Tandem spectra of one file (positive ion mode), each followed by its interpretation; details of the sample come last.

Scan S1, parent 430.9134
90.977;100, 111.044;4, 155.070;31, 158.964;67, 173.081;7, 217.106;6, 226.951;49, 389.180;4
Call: Probably not a sample metabolite as such: salt cluster ion, C6H6O12Na7+. Confidence 0.84. Retention time: 648 s.

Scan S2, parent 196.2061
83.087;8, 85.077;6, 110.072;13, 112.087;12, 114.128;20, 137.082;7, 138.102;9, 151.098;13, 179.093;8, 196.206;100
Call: Likely N,N-Dicyclohexylmethylamine, CN(C1CCCCC1)C1CCCCC1 or a close isomer (C13H25N, [M+H]+). Retention time: 647 s.

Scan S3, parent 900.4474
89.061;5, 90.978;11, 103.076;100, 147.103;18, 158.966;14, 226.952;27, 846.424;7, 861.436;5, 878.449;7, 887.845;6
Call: Fragments with one fitting formula: 103.076 C5H11O2+, 89.061 C4H9O2+. No formula scored well. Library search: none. Retention time: 649 s.

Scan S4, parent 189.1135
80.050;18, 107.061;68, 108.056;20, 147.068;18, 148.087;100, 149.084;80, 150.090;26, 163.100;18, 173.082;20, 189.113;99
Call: Ion formula probably C10H13N4+. Confidence 0.88. Retention time: 650 s.
Peak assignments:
80.050 C5H6N+
107.061 C6H7N2+ loss of C4H6N2
108.056 C5H6N3+ loss of C5H7N
148.087 C8H10N3+ loss of C2H3N
173.082 C9H9N4+ loss of CH4
189.113 precursor

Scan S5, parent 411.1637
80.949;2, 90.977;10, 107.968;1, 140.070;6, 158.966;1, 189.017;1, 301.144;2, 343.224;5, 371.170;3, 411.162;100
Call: Ion formula probably C18H28NaO9+. This ion alone may not settle the call. Retention time: 649 s.

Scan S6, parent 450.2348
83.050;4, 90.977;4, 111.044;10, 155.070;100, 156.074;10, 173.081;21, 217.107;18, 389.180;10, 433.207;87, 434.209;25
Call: [M+NH4]+ of C20H32O10, probably 1,4,7,14,17,20-hexaoxacyclohexacosane-8,13,21,26-tetrone, O=C1CCCCC(=O)OCCOCCOC(=O)CCCCC(=O)OCCOCCO1. Likely class: Carboxylic acids and derivatives. Confidence 0.74. Retention time: 650 s.
Peak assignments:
111.044 C6H7O2+
173.081 C8H13O4+
217.107 C10H17O5+
389.180 C18H29O9+ loss of C2H7NO
433.207 C20H33O10+ loss of NH3
Possible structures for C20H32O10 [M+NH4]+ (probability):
1,4,7,14,17,20-hexaoxacyclohexacosane-8,13,21,26-tetrone, O=C1CCCCC(=O)OCCOCCOC(=O)CCCCC(=O)OCCOCCO1, p=0.74
something else, p=0.26

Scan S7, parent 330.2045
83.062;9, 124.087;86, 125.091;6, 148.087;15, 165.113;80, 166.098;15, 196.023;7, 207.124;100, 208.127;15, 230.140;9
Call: Fragments with one fitting formula: 166.098 C8H12N3O+, 124.087 C6H10N3+. No formula scored well. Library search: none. Retention time: 650 s.

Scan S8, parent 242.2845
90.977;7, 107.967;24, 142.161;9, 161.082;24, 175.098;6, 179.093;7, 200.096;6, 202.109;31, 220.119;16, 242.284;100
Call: Ion formula probably C16H36N+. Retention time: 646 s.

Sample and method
Organism: Homo sapiens
MS platform: Q Exactive
Preparation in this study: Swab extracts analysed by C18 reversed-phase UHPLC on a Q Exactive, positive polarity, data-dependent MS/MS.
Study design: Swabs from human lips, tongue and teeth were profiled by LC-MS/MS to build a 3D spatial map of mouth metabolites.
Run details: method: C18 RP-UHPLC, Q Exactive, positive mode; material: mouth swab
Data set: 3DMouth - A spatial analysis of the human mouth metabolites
